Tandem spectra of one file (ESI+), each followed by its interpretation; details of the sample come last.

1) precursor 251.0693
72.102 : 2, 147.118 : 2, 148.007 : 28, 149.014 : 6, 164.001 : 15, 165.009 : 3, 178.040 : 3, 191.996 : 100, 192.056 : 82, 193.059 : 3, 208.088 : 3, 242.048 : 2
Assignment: Likely calcium adduct ion: CaC10H15N2O3+. Elutes at 4.2 min.

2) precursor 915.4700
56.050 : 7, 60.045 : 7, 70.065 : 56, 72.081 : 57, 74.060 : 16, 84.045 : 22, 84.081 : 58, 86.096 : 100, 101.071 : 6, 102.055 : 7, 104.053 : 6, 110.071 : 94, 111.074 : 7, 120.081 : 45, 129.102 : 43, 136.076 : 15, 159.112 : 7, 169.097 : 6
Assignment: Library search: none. No formula scored well. Fragments with one fitting formula: 169.097 C8H13N2O2+, 159.112 C7H15N2O2+, 136.076 C8H10NO+, 129.102 C6H13N2O+, 120.081 C8H10N+, 110.071 C5H8N3+, 102.055 C4H8NO2+, 101.071 C4H9N2O+, 86.096 C5H12N+, 84.081 C5H10N+, 84.045 C4H6NO+, 74.060 C3H8NO+, 72.081 C4H10N+, 70.065 C4H8N+, 60.045 C2H6NO+, 56.050 C3H6N+. Elutes at 4.3 min.

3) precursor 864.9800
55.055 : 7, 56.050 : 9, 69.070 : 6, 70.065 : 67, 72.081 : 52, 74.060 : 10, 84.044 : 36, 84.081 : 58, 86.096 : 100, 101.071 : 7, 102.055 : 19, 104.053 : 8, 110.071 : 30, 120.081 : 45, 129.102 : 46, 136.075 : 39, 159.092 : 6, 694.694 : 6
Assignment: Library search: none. No formula scored well. Fragments with one fitting formula: 159.092 C10H11N2+, 136.075 C8H10NO+, 129.102 C6H13N2O+, 120.081 C8H10N+, 110.071 C5H8N3+, 102.055 C4H8NO2+, 101.071 C4H9N2O+, 86.096 C5H12N+, 84.081 C5H10N+, 84.044 C4H6NO+, 74.060 C3H8NO+, 72.081 C4H10N+, 70.065 C4H8N+, 69.070 C5H9+, 56.050 C3H6N+, 55.055 C4H7+. Elutes at 4.4 min.

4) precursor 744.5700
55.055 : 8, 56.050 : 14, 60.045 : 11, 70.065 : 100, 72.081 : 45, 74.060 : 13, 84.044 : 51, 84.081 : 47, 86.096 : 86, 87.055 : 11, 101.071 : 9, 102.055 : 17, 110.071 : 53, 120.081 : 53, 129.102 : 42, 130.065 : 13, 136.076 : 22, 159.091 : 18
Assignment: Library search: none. No formula scored well. Fragments with one fitting formula: 159.091 C10H11N2+, 136.076 C8H10NO+, 130.065 C9H8N+, 129.102 C6H13N2O+, 120.081 C8H10N+, 110.071 C5H8N3+, 102.055 C4H8NO2+, 101.071 C4H9N2O+, 87.055 C3H7N2O+, 86.096 C5H12N+, 84.081 C5H10N+, 84.044 C4H6NO+, 74.060 C3H8NO+, 72.081 C4H10N+, 70.065 C4H8N+, 60.045 C2H6NO+, 56.050 C3H6N+, 55.055 C4H7+. Elutes at 4.5 min.

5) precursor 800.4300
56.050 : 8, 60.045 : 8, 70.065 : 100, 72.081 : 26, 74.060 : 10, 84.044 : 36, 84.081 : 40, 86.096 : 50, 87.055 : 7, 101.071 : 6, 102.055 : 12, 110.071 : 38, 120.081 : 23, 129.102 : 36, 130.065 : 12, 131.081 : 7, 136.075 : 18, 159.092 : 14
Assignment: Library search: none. No formula scored well. Fragments with one fitting formula: 159.092 C10H11N2+, 136.075 C8H10NO+, 131.081 C5H11N2O2+, 130.065 C9H8N+, 129.102 C6H13N2O+, 120.081 C8H10N+, 110.071 C5H8N3+, 102.055 C4H8NO2+, 101.071 C4H9N2O+, 87.055 C3H7N2O+, 86.096 C5H12N+, 84.081 C5H10N+, 84.044 C4H6NO+, 74.060 C3H8NO+, 72.081 C4H10N+, 70.065 C4H8N+, 60.045 C2H6NO+, 56.050 C3H6N+. Elutes at 4.5 min.

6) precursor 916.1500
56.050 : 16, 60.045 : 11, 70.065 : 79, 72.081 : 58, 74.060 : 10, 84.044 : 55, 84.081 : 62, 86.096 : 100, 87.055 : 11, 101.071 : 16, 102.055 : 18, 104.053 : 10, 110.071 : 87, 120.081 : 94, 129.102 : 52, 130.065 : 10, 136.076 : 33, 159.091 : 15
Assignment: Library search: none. No formula scored well. Fragments with one fitting formula: 159.091 C10H11N2+, 136.076 C8H10NO+, 130.065 C9H8N+, 129.102 C6H13N2O+, 120.081 C8H10N+, 110.071 C5H8N3+, 102.055 C4H8NO2+, 101.071 C4H9N2O+, 87.055 C3H7N2O+, 86.096 C5H12N+, 84.081 C5H10N+, 84.044 C4H6NO+, 74.060 C3H8NO+, 72.081 C4H10N+, 70.065 C4H8N+, 60.045 C2H6NO+, 56.050 C3H6N+. Elutes at 4.5 min.

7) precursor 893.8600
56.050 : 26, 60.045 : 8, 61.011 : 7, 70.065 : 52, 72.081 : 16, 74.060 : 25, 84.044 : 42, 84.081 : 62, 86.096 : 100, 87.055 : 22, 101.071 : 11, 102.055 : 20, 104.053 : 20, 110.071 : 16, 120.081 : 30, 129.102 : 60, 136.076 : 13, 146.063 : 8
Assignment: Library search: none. No formula scored well. Fragments with one fitting formula: 136.076 C8H10NO+, 129.102 C6H13N2O+, 120.081 C8H10N+, 110.071 C5H8N3+, 102.055 C4H8NO2+, 101.071 C4H9N2O+, 87.055 C3H7N2O+, 86.096 C5H12N+, 84.081 C5H10N+, 84.044 C4H6NO+, 74.060 C3H8NO+, 72.081 C4H10N+, 70.065 C4H8N+, 60.045 C2H6NO+, 56.050 C3H6N+. Elutes at 4.5 min.

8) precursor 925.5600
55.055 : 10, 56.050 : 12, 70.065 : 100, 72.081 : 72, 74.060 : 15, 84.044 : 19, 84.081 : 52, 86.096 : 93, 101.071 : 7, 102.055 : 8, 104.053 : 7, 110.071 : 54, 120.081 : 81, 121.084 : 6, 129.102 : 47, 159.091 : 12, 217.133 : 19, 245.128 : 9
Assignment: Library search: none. No formula scored well. Fragments with one fitting formula: 159.091 C10H11N2+, 129.102 C6H13N2O+, 120.081 C8H10N+, 110.071 C5H8N3+, 102.055 C4H8NO2+, 101.071 C4H9N2O+, 86.096 C5H12N+, 84.081 C5H10N+, 84.044 C4H6NO+, 74.060 C3H8NO+, 72.081 C4H10N+, 70.065 C4H8N+, 56.050 C3H6N+, 55.055 C4H7+. Elutes at 4.5 min.

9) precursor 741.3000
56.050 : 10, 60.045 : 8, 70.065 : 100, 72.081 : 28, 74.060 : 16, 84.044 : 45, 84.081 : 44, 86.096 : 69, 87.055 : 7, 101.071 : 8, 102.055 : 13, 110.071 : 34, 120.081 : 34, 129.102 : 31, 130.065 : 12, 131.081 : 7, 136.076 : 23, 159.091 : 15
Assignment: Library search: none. Ranked ion formulas (unconfirmed): C41H45N2O11+ (score 0.15, explains 94%). Fragments with one fitting formula: 159.091 C10H11N2+, 136.076 C8H10NO+, 131.081 C5H11N2O2+, 130.065 C9H8N+, 129.102 C6H13N2O+, 120.081 C8H10N+, 110.071 C5H8N3+, 102.055 C4H8NO2+, 101.071 C4H9N2O+, 87.055 C3H7N2O+, 86.096 C5H12N+, 84.081 C5H10N+, 84.044 C4H6NO+, 74.060 C3H8NO+, 72.081 C4H10N+, 70.065 C4H8N+, 60.045 C2H6NO+, 56.050 C3H6N+. Elutes at 4.6 min.

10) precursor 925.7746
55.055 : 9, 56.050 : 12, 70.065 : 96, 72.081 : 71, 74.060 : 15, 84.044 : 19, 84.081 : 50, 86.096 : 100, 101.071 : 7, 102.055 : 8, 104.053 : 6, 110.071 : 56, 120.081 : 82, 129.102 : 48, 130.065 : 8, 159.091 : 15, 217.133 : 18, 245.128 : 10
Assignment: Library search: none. No formula scored well. Fragments with one fitting formula: 159.091 C10H11N2+, 130.065 C9H8N+, 129.102 C6H13N2O+, 120.081 C8H10N+, 110.071 C5H8N3+, 102.055 C4H8NO2+, 101.071 C4H9N2O+, 86.096 C5H12N+, 84.081 C5H10N+, 84.044 C4H6NO+, 74.060 C3H8NO+, 72.081 C4H10N+, 70.065 C4H8N+, 56.050 C3H6N+, 55.055 C4H7+. Elutes at 4.6 min.

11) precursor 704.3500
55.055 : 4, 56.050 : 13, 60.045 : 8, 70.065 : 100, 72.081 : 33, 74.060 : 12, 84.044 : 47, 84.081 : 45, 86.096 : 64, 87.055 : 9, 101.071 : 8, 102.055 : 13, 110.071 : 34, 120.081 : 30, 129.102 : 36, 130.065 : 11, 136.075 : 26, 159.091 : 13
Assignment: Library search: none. No formula scored well. Fragments with one fitting formula: 159.091 C10H11N2+, 136.075 C8H10NO+, 130.065 C9H8N+, 129.102 C6H13N2O+, 120.081 C8H10N+, 110.071 C5H8N3+, 102.055 C4H8NO2+, 101.071 C4H9N2O+, 87.055 C3H7N2O+, 86.096 C5H12N+, 84.081 C5H10N+, 84.044 C4H6NO+, 74.060 C3H8NO+, 72.081 C4H10N+, 70.065 C4H8N+, 60.045 C2H6NO+, 56.050 C3H6N+. Elutes at 4.6 min.

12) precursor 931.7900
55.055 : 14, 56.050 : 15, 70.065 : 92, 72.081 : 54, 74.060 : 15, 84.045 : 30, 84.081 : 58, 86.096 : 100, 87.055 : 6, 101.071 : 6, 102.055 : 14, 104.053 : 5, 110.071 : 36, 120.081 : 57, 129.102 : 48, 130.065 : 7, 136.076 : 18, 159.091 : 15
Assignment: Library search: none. No formula scored well. Fragments with one fitting formula: 159.091 C10H11N2+, 136.076 C8H10NO+, 130.065 C9H8N+, 129.102 C6H13N2O+, 120.081 C8H10N+, 110.071 C5H8N3+, 102.055 C4H8NO2+, 101.071 C4H9N2O+, 87.055 C3H7N2O+, 86.096 C5H12N+, 84.081 C5H10N+, 84.045 C4H6NO+, 74.060 C3H8NO+, 72.081 C4H10N+, 70.065 C4H8N+, 56.050 C3H6N+, 55.055 C4H7+. Elutes at 4.6 min.

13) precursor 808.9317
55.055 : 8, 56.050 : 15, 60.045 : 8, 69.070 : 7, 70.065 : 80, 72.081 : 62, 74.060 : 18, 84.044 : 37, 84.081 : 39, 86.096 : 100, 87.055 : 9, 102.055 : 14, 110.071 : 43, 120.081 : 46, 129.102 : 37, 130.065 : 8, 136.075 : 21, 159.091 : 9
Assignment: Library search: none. No formula scored well. Fragments with one fitting formula: 159.091 C10H11N2+, 136.075 C8H10NO+, 130.065 C9H8N+, 129.102 C6H13N2O+, 120.081 C8H10N+, 110.071 C5H8N3+, 102.055 C4H8NO2+, 87.055 C3H7N2O+, 86.096 C5H12N+, 84.081 C5H10N+, 84.044 C4H6NO+, 74.060 C3H8NO+, 72.081 C4H10N+, 70.065 C4H8N+, 69.070 C5H9+, 60.045 C2H6NO+, 56.050 C3H6N+, 55.055 C4H7+. Elutes at 4.6 min.

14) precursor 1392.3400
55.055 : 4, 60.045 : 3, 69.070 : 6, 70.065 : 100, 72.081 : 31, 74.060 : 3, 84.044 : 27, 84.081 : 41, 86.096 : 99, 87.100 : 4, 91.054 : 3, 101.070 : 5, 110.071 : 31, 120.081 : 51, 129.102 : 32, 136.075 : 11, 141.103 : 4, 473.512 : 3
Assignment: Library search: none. No formula scored well. Fragments with one fitting formula: 136.075 C8H10NO+, 129.102 C6H13N2O+, 120.081 C8H10N+, 110.071 C5H8N3+, 101.070 C4H9N2O+, 86.096 C5H12N+, 84.081 C5H10N+, 84.044 C4H6NO+, 72.081 C4H10N+, 70.065 C4H8N+, 69.070 C5H9+. Elutes at 4.6 min.

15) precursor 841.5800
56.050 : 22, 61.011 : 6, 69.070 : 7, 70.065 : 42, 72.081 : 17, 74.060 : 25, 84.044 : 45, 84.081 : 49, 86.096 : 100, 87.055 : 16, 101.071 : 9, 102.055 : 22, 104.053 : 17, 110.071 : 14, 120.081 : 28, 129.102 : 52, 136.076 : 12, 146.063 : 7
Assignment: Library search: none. No formula scored well. Fragments with one fitting formula: 136.076 C8H10NO+, 129.102 C6H13N2O+, 120.081 C8H10N+, 110.071 C5H8N3+, 102.055 C4H8NO2+, 101.071 C4H9N2O+, 87.055 C3H7N2O+, 86.096 C5H12N+, 84.081 C5H10N+, 84.044 C4H6NO+, 74.060 C3H8NO+, 72.081 C4H10N+, 70.065 C4H8N+, 69.070 C5H9+, 56.050 C3H6N+. Elutes at 4.6 min.

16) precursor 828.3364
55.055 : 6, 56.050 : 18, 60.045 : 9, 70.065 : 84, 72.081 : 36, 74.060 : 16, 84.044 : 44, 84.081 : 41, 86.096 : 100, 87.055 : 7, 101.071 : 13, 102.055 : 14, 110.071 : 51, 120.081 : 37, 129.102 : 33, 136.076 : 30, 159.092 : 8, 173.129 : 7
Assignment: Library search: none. No formula scored well. Fragments with one fitting formula: 173.129 C8H17N2O2+, 159.092 C10H11N2+, 136.076 C8H10NO+, 129.102 C6H13N2O+, 120.081 C8H10N+, 110.071 C5H8N3+, 102.055 C4H8NO2+, 101.071 C4H9N2O+, 87.055 C3H7N2O+, 86.096 C5H12N+, 84.081 C5H10N+, 84.044 C4H6NO+, 74.060 C3H8NO+, 72.081 C4H10N+, 70.065 C4H8N+, 60.045 C2H6NO+, 56.050 C3H6N+, 55.055 C4H7+. Elutes at 4.6 min.

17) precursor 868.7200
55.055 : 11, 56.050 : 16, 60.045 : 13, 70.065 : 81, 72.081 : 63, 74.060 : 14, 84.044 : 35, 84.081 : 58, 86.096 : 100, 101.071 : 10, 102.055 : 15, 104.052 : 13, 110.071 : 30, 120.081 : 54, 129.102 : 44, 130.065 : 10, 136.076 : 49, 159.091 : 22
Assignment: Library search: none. No formula scored well. Fragments with one fitting formula: 159.091 C10H11N2+, 136.076 C8H10NO+, 130.065 C9H8N+, 129.102 C6H13N2O+, 120.081 C8H10N+, 110.071 C5H8N3+, 102.055 C4H8NO2+, 101.071 C4H9N2O+, 86.096 C5H12N+, 84.081 C5H10N+, 84.044 C4H6NO+, 74.060 C3H8NO+, 72.081 C4H10N+, 70.065 C4H8N+, 60.045 C2H6NO+, 56.050 C3H6N+, 55.055 C4H7+. Elutes at 4.7 min.

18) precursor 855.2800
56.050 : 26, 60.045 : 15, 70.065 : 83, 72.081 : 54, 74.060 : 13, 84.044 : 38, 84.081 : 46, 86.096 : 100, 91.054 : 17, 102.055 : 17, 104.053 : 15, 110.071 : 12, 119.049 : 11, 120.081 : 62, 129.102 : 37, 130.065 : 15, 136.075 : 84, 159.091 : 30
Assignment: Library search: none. No formula scored well. Fragments with one fitting formula: 159.091 C10H11N2+, 136.075 C8H10NO+, 130.065 C9H8N+, 129.102 C6H13N2O+, 120.081 C8H10N+, 110.071 C5H8N3+, 102.055 C4H8NO2+, 91.054 C7H7+, 86.096 C5H12N+, 84.081 C5H10N+, 84.044 C4H6NO+, 74.060 C3H8NO+, 72.081 C4H10N+, 70.065 C4H8N+, 60.045 C2H6NO+, 56.050 C3H6N+. Elutes at 4.8 min.

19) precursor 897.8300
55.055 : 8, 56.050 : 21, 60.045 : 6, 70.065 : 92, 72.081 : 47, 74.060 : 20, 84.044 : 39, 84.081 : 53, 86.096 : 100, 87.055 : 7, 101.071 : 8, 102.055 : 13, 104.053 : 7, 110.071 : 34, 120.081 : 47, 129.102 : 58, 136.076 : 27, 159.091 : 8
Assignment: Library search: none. No formula scored well. Fragments with one fitting formula: 159.091 C10H11N2+, 136.076 C8H10NO+, 129.102 C6H13N2O+, 120.081 C8H10N+, 110.071 C5H8N3+, 102.055 C4H8NO2+, 101.071 C4H9N2O+, 87.055 C3H7N2O+, 86.096 C5H12N+, 84.081 C5H10N+, 84.044 C4H6NO+, 74.060 C3H8NO+, 72.081 C4H10N+, 70.065 C4H8N+, 60.045 C2H6NO+, 56.050 C3H6N+, 55.055 C4H7+. Elutes at 5.1 min.

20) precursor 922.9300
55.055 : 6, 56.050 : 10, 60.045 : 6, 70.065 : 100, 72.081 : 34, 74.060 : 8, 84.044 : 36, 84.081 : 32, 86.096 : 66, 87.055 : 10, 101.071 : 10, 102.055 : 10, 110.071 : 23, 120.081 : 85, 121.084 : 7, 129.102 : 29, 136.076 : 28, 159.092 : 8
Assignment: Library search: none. No formula scored well. Fragments with one fitting formula: 159.092 C10H11N2+, 136.076 C8H10NO+, 129.102 C6H13N2O+, 120.081 C8H10N+, 110.071 C5H8N3+, 102.055 C4H8NO2+, 101.071 C4H9N2O+, 87.055 C3H7N2O+, 86.096 C5H12N+, 84.081 C5H10N+, 84.044 C4H6NO+, 74.060 C3H8NO+, 72.081 C4H10N+, 70.065 C4H8N+, 60.045 C2H6NO+, 56.050 C3H6N+, 55.055 C4H7+. Elutes at 5.2 min.

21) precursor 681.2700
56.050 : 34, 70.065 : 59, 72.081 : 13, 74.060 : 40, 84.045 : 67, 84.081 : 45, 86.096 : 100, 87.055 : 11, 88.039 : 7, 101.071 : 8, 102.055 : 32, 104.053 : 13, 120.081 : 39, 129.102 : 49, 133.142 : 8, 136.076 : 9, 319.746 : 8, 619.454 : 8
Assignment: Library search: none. Ranked ion formulas (unconfirmed): C28H45N2O17+ (score 0.46, explains 85%). Fragments with one fitting formula: 136.076 C8H10NO+, 129.102 C6H13N2O+, 120.081 C8H10N+, 102.055 C4H8NO2+, 101.071 C4H9N2O+, 88.039 C3H6NO2+, 87.055 C3H7N2O+, 86.096 C5H12N+, 84.081 C5H10N+, 84.045 C4H6NO+, 74.060 C3H8NO+, 72.081 C4H10N+, 70.065 C4H8N+, 56.050 C3H6N+. Elutes at 5.2 min.

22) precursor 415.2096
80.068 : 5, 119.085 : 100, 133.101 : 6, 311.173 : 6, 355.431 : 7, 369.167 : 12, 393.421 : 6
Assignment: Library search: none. No formula scored well. Neutral losses: C2H6O to 369.167. Fragments with one fitting formula: 133.101 C10H13+, 119.085 C9H11+. Elutes at 5.5 min.

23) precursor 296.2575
67.055 : 8 C5H7+, 71.086 : 10 C5H11+, 81.070 : 27 C6H9+, 83.086 : 6 C6H11+, 95.085 : 29 C7H11+, 97.028 : 10 C5H5O2+, 99.080 : 6 C6H11O+, 109.101 : 15 C8H13+, 133.065 : 96 C9H9O+, 134.068 : 100, 135.116 : 5 C10H15+, 147.116 : 6 C11H15+, 231.899 : 5, 232.928 : 25, 250.253 : 73 C17H32N+, 250.939 : 17, 279.231 : 7 C18H31O2+, 296.259 : 34 C18H34NO2+ (precursor)
Assignment: The ion is C18H34NO2+. Elutes at 5.5 min.

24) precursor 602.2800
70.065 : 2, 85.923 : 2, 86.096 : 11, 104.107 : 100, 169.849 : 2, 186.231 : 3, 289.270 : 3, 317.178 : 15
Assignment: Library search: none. Ranked ion formulas (unconfirmed): C28H44NO13+ (score 0.65, explains 75%). Fragments with one fitting formula: 104.107 C5H14NO+, 86.096 C5H12N+. Elutes at 5.8 min.

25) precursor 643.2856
67.055 : 6 C5H7+, 79.054 : 7 C6H7+, 81.070 : 7 C6H9+, 91.054 : 11 C7H7+, 93.070 : 8 C7H9+, 95.085 : 7 C7H11+, 104.107 : 8, 105.070 : 6 C8H9+, 119.085 : 7 C9H11+, 136.830 : 6, 176.992 : 24 C3H7NaO5P+, 203.052 : 7 C6H12NaO6+, 265.008 : 28 C6H11NaO8P+, 283.018 : 100 C6H13NaO9P+, 358.152 : 6, 361.274 : 6 C23H37O3+, 463.221 : 46 C23H37NaO6P+, 643.285 : 12 C29H49NaO12P+ (precursor)
Assignment: Likely the lipid LPI 20:4 (C29H49O12P, [M+Na]+). Elutes at 6.0 min.

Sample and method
Organism: Mus musculus
Acquired on: Q Exactive
Preparation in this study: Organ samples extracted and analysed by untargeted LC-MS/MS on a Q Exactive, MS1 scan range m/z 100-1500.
Sex: female
Material: liver
Project: ABX 3D Mouse Plates 22-28
Accession: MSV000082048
